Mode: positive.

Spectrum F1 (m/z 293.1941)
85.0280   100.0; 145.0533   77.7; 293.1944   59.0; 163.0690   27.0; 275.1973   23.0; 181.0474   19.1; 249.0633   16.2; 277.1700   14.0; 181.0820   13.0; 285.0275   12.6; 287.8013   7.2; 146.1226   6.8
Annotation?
[M+H]+ of C14H28O6; a weak lead is Octyl beta-D-glucopyranoside, CCCCCCCCOC1OC(CO)C(O)C(O)C1O or something close to it. It comes off at 3.9 min.

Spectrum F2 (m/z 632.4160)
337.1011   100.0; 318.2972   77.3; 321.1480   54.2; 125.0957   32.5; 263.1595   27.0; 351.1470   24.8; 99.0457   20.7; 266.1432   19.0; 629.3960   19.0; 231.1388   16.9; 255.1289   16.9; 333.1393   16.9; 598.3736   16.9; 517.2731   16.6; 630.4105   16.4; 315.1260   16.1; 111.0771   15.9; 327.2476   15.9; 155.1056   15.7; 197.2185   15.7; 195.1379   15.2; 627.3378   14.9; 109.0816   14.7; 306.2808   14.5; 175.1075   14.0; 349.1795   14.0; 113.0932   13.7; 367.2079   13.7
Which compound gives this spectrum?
Tentative composition C36H58NO8+. It comes off at 5.5 min.

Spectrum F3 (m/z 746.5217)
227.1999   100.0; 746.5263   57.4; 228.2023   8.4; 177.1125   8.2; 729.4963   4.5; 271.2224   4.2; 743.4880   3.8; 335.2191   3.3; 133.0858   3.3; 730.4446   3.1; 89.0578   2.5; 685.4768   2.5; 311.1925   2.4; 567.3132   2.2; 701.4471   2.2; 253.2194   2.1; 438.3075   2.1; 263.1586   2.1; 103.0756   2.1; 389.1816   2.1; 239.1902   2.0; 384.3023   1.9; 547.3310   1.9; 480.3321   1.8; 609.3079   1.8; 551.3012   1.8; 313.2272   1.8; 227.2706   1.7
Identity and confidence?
[M+NH4]+ of C36H72O14; a weak lead is CCCCCCCCCCCC(=O)OCCOCCOCCOCCOCCOCCOCCOCCOCCOCCOCCOCCO or something close to it. Likely class: Fatty Acyls. It comes off at 6.3 min.
Peak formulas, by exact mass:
177.1125 = C8H17O4+
227.1999 = C14H27O2+
729.4963 = C36H73O14+ (loss of NH3)
746.5263 = C36H76NO14+ precursor
Structure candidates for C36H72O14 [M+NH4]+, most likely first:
CCCCCCCCCCCC(=O)OCCOCCOCCOCCOCCOCCOCCOCCOCCOCCOCCOCCO 68%
not listed 32%

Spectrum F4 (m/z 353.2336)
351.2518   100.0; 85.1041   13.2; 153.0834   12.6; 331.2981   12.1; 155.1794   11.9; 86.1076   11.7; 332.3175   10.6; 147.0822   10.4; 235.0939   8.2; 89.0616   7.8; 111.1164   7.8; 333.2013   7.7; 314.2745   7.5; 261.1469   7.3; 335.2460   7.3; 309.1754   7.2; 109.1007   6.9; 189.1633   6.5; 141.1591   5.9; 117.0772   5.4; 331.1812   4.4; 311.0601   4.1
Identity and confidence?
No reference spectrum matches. No formula scored well. Low-mass fragments fit 155.1794 C11H23+, 111.1164 C8H15+, 109.1007 C8H13+. It comes off at 6.8 min.

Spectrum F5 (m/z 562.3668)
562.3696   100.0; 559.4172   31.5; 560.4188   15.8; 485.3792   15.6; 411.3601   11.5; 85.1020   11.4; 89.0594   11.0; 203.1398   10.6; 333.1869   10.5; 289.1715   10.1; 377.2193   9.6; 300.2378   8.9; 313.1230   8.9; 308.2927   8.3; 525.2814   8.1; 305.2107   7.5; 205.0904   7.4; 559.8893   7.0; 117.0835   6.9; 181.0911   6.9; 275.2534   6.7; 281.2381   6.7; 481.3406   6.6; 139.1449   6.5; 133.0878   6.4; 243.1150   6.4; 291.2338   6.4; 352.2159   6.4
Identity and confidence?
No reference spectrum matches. No formula scored well. Low-mass fragments fit 89.0594 C4H9O2+, 85.1020 C6H13+. Commonly read as 89.0594 (polyethylene glycol unit), though other structures fit. It comes off at 7.7 min.

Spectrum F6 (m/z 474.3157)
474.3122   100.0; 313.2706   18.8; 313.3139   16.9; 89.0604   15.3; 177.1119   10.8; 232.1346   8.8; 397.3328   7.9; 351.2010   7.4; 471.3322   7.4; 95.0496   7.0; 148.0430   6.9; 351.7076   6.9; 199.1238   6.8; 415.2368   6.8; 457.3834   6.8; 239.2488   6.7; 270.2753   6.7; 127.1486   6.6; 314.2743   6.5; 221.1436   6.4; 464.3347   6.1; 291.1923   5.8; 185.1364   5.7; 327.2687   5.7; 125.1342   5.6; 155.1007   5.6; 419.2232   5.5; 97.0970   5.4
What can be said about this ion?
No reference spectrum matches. No formula scored well. Low-mass fragments fit 127.1486 C9H19+, 89.0604 C4H9O2+. Commonly read as 89.0604 (polyethylene glycol unit), though other structures fit. It comes off at 7.8 min.

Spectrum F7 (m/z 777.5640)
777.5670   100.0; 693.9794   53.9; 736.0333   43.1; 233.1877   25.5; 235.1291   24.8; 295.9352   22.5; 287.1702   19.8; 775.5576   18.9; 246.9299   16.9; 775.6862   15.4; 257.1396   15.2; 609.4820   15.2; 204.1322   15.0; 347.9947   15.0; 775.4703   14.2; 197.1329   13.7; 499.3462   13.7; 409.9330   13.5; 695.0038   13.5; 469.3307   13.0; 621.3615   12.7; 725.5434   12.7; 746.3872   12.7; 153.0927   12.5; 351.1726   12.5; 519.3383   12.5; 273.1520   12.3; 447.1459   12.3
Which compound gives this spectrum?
Tentative composition C40H82NaO12+. Another ion of the same compound would help confirm this. It comes off at 8.5 min.

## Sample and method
Organism or sample type: Homo sapiens
MS platform: maXis
Preparation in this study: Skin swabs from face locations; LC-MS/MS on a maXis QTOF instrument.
Sample: material: facial skin swab; time: day 1, 0 hours after first use; treatment: Colgate facial cleanser
Data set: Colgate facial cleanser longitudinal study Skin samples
Keywords: Facial cleanser, skin, temporal
